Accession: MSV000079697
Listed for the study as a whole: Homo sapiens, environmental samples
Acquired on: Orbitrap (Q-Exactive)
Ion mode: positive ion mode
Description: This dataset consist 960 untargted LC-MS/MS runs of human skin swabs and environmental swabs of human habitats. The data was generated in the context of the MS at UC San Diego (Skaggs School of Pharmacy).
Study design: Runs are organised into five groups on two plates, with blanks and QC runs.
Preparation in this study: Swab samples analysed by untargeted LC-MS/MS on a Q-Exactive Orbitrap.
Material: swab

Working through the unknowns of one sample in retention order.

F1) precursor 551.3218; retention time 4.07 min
[[551.328, 33] [C30H47O9+ precursor]; [359.155, 12]; [335.188, 9]; [327.122, 8]; [213.115, 6]; [184.073, 16] [C9H12O4+•]; [177.114, 20]; [146.095, 6]; [135.080, 7] [C9H11O+]; [133.086, 57]; [125.098, 11]; [124.081, 12]; [109.065, 8] [C7H9O+]; [107.086, 10] [C8H11+]; [104.108, 8]; [102.068, 24]; [97.065, 6] [C6H9O+]; [95.086, 7] [C7H11+]; [89.060, 100] [C4H9O2+]; [87.044, 33] [C4H7O2+]; [81.070, 7] [C6H9+]; [80.055, 25]]
ID: Tentative composition C30H47O9+. A better scan would help confirm this. (p = 0.76)

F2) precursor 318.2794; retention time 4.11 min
[[318.279, 100] [C21H36NO+ precursor]; [257.230, 4]; [256.227, 9]; [228.232, 4] [C14H30NO+]; [227.219, 5]; [226.216, 29] [C14H28NO+]; [199.169, 5]; [171.138, 4]; [153.127, 6] [C10H17O+]; [135.117, 3] [C10H15+]; [115.039, 6]; [107.086, 1]; [107.049, 1]; [95.086, 2] [C7H11+]; [93.070, 1]; [92.058, 4]; [91.055, 49] [C7H7+]; [87.045, 3]; [81.070, 1]]
ID: Likely formula C21H36NO ([M]+, ion C21H36NO+). (p = 0.88).
Candidates for C21H36NO [M]+, with the chance of each: CC(=O)CCCCCCCCCC[N+](C)(C)Cc1ccccc1 (in silico) (0.20) | benzyl-dodecanoyl-dimethylazanium, CCCCCCCCCCCC(=O)[N+](C)(C)Cc1ccccc1 (0.03) | not listed (0.77)

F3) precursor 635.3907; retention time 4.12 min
[[283.175, 4] [C12H27O7+]; [227.127, 5] [C12H19O4+]; [221.138, 7]; [188.103, 5]; [177.112, 23]; [175.097, 4]; [168.107, 5]; [156.102, 5]; [155.098, 5]; [146.094, 8]; [133.086, 62]; [131.070, 6] [C6H11O3+]; [125.096, 4] [C8H13O+]; [124.081, 13]; [117.091, 6] [C6H13O2+]; [113.060, 5] [C6H9O2+]; [103.039, 4] [C4H7O3+]; [102.068, 24]; [90.063, 4]; [89.060, 100]; [87.045, 33] [C4H7O2+]; [80.055, 19]]
ID: Tentative composition C39H55O7+. A better scan would help confirm this. (p = 0.53)

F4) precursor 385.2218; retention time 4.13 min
[[385.222, 66] [C20H33O7+ precursor]; [227.127, 27] [C12H19O4+]; [213.115, 13]; [189.112, 51] [C9H17O4+]; [175.097, 21] [C8H15O4+]; [167.070, 13] [C9H11O3+]; [153.091, 13] [C9H13O2+]; [137.060, 20] [C8H9O2+]; [135.080, 14] [C9H11O+]; [125.096, 69] [C8H13O+]; [123.080, 14] [C8H11O+]; [111.081, 24] [C7H11O+]; [109.101, 35] [C8H13+]; [107.086, 28] [C8H11+]; [99.044, 19] [C5H7O2+]; [97.102, 52] [C7H13+]; [95.086, 100] [C7H11+]; [95.050, 14] [C6H7O+]; [93.070, 14] [C7H9+]; [83.086, 40] [C6H11+]; [81.070, 22] [C6H9+]; [79.055, 13] [C6H7+]]
ID: Tentative composition C20H33O7+. Another ion of the same compound would help confirm this. (p = 0.86)

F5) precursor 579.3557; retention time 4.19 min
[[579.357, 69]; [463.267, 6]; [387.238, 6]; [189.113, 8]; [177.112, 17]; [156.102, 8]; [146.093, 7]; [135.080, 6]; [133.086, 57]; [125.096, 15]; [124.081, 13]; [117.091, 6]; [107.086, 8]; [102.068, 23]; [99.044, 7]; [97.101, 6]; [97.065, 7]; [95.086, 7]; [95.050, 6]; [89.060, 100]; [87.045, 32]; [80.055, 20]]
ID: Low-mass fragments fit 135.080 C9H11O+, 125.096 C8H13O+, 117.091 C6H13O2+, 107.086 C8H11+, 99.044 C5H7O2+, 97.101 C7H13+, 97.065 C6H9O+, 95.086 C7H11+, 95.050 C6H7O+, 89.060 C4H9O2+, 87.045 C4H7O2+. No confident formula. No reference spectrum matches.

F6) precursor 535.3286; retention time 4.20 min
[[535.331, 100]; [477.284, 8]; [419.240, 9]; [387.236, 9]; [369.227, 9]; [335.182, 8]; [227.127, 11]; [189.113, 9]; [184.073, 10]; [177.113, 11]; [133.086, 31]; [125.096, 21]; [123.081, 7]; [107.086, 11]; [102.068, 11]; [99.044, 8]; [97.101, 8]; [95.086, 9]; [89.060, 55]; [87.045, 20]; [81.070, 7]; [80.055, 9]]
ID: Low-mass fragments fit 125.096 C8H13O+, 123.081 C8H11O+, 107.086 C8H11+, 99.044 C5H7O2+, 97.101 C7H13+, 95.086 C7H11+, 89.060 C4H9O2+, 87.045 C4H7O2+, 81.070 C6H9+. No confident formula. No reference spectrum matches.

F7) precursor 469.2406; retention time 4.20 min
[[469.240, 100] [C22H38NaO9+ precursor]; [281.136, 12] [C13H22NaO5+]; [227.127, 25] [C12H19O4+]; [225.111, 15] [C10H18NaO4+]; [189.115, 33]; [189.094, 11]; [161.096, 17] [C11H13O+]; [151.112, 14] [C10H15O+]; [135.082, 10]; [133.103, 22]; [133.086, 11]; [125.096, 46] [C8H13O+]; [109.101, 11] [C8H13+]; [107.086, 21] [C8H11+]; [99.044, 10] [C5H7O2+]; [97.101, 42] [C7H13+]; [95.086, 11] [C7H11+]; [93.070, 15] [C7H9+]; [89.060, 17] [C4H9O2+]; [87.044, 26] [C4H7O2+]; [83.086, 15] [C6H11+]; [81.070, 15] [C6H9+]]
ID: Likely formula C22H38O9 ([M+Na]+, ion C22H38NaO9+). A better scan would help confirm this. (p = 0.83)

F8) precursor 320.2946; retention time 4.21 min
[[320.294, 100] [C21H38NO+ precursor]; [274.216, 6]; [229.235, 4]; [228.232, 19] [C14H30NO+]; [212.237, 7] [C14H30N+]; [135.080, 2] [C9H11O+]; [129.054, 3]; [125.096, 2] [C8H13O+]; [123.080, 2] [C8H11O+]; [121.101, 2] [C9H13+]; [113.096, 3] [C7H13O+]; [111.044, 3]; [109.101, 2] [C8H13+]; [107.086, 2] [C8H11+]; [101.060, 2]; [97.101, 2] [C7H13+]; [95.086, 3] [C7H11+]; [93.070, 2] [C7H9+]; [92.058, 4]; [91.055, 38] [C7H7+]; [83.086, 2] [C6H11+]; [81.070, 3] [C6H9+]]
ID: Likely formula C21H38NO ([M]+, ion C21H38NO+). Likely class: Benzene and substituted derivatives. (p = 0.84).
Candidates for C21H38NO [M]+, with the chance of each: benzyl-(2-hydroxydodecyl)-dimethylazanium, CCCCCCCCCCC(O)C[N+](C)(C)Cc1ccccc1 (0.41) | not listed (0.59)

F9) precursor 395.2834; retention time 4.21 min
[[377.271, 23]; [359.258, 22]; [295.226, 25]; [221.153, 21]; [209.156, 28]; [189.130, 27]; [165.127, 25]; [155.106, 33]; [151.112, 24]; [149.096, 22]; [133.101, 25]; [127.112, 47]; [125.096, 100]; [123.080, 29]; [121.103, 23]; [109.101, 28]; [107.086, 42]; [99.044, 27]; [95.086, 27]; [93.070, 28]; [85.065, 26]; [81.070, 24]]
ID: Low-mass fragments fit 127.112 C8H15O+, 125.096 C8H13O+, 123.080 C8H11O+, 109.101 C8H13+, 107.086 C8H11+, 99.044 C5H7O2+, 95.086 C7H11+, 93.070 C7H9+, 85.065 C5H9O+, 81.070 C6H9+. No confident formula. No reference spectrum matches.

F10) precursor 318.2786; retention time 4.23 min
[[318.279, 100] [C21H36NO+ precursor]; [301.202, 2]; [277.140, 3]; [274.216, 5] [C18H28NO+]; [228.232, 7] [C14H30NO+]; [227.220, 5]; [227.127, 1]; [226.216, 30] [C14H28NO+]; [212.237, 2]; [185.117, 3]; [147.065, 3]; [129.055, 9]; [111.044, 8]; [109.101, 2]; [107.086, 2]; [101.060, 6]; [99.081, 2] [C6H11O+]; [99.044, 1]; [95.086, 2] [C7H11+]; [92.058, 4]; [91.055, 53] [C7H7+]; [81.070, 2]]
ID: Likely formula C21H36NO ([M]+, ion C21H36NO+). A better scan would help confirm this. (p = 0.81)

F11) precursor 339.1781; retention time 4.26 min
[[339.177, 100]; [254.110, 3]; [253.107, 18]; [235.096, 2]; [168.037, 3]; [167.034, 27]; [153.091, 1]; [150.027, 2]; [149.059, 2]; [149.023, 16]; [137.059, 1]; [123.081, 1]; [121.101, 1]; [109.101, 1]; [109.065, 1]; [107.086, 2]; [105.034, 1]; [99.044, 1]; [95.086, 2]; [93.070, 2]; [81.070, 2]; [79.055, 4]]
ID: Low-mass fragments fit 107.086 C8H11+, 95.086 C7H11+, 93.070 C7H9+, 81.070 C6H9+, 79.055 C6H7+. No confident formula. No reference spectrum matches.

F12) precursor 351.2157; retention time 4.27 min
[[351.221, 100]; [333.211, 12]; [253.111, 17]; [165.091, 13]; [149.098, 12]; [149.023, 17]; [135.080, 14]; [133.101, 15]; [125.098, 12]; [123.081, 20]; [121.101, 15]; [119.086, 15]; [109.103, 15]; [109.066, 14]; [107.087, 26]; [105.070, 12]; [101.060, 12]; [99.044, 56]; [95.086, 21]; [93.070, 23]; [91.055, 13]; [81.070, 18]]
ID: Low-mass fragments fit 135.080 C9H11O+, 123.081 C8H11O+, 121.101 C9H13+, 119.086 C9H11+, 105.070 C8H9+, 101.060 C5H9O2+, 99.044 C5H7O2+, 95.086 C7H11+, 93.070 C7H9+, 91.055 C7H7+, 81.070 C6H9+. No confident formula. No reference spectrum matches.

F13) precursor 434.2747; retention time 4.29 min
[[400.241, 22]; [399.237, 68] [C21H35O7+]; [246.141, 12]; [245.138, 81] [C12H21O5+]; [230.146, 12]; [229.143, 77] [C12H21O4+]; [228.131, 17]; [227.127, 100] [C12H19O4+]; [192.099, 7]; [189.112, 55] [C9H17O4+]; [173.117, 25] [C9H17O3+]; [171.101, 11] [C9H15O3+]; [155.106, 11] [C9H15O2+]; [135.080, 7] [C9H11O+]; [125.096, 50] [C8H13O+]; [109.101, 50] [C8H13+]; [107.086, 10] [C8H11+]; [97.101, 28] [C7H13+]; [95.086, 8] [C7H11+]; [93.070, 7] [C7H9+]; [83.086, 9] [C6H11+]; [81.070, 8] [C6H9+]]
ID: Likely formula C21H36O8 ([M+NH4]+, ion C21H40NO8+). (p = 0.99)

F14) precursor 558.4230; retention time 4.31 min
[[447.346, 15]; [233.174, 21] [C12H25O4+]; [227.127, 12] [C12H19O4+]; [177.113, 12] [C8H17O4+]; [175.133, 43] [C9H19O3+]; [143.107, 18] [C8H15O2+]; [133.086, 45]; [125.096, 28] [C8H13O+]; [123.081, 13] [C8H11O+]; [117.091, 100] [C6H13O2+]; [115.076, 22] [C6H11O2+]; [111.081, 11] [C7H11O+]; [109.065, 12] [C7H9O+]; [107.086, 18] [C8H11+]; [102.068, 14]; [99.081, 12] [C6H11O+]; [99.044, 12] [C5H7O2+]; [95.086, 12] [C7H11+]; [89.060, 72] [C4H9O2+]; [87.045, 26] [C4H7O2+]; [81.070, 12] [C6H9+]; [80.056, 13]]
ID: Likely formula C27H56O10 ([M+NH4]+, ion C27H60NO10+). A better scan would help confirm this. (p = 0.88).
Candidates for C27H56O10 [M+NH4]+, with the chance of each: PPG (9), CC(O)COC(C)COC(C)COC(C)COC(C)COC(C)COC(C)COC(C)COC(C)CO (0.14) | not listed (0.86)

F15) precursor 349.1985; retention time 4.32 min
[[349.199, 100] [C18H30NaO5+ precursor]; [333.212, 18]; [165.093, 16]; [149.096, 18] [C10H13O+]; [145.101, 16] [C11H13+]; [139.077, 14]; [135.080, 17] [C9H11O+]; [125.096, 19] [C8H13O+]; [123.081, 21] [C8H11O+]; [119.086, 27] [C9H11+]; [113.060, 18] [C6H9O2+]; [111.081, 15] [C7H11O+]; [109.101, 20] [C8H13+]; [109.065, 16] [C7H9O+]; [107.086, 24] [C8H11+]; [105.070, 18] [C8H9+]; [99.044, 34] [C5H7O2+]; [95.086, 30] [C7H11+]; [95.050, 15] [C6H7O+]; [93.071, 18]; [91.056, 17]; [81.070, 23] [C6H9+]]
ID: Tentative composition C18H30NaO5+. Another ion of the same compound would help confirm this. (p = 0.80)
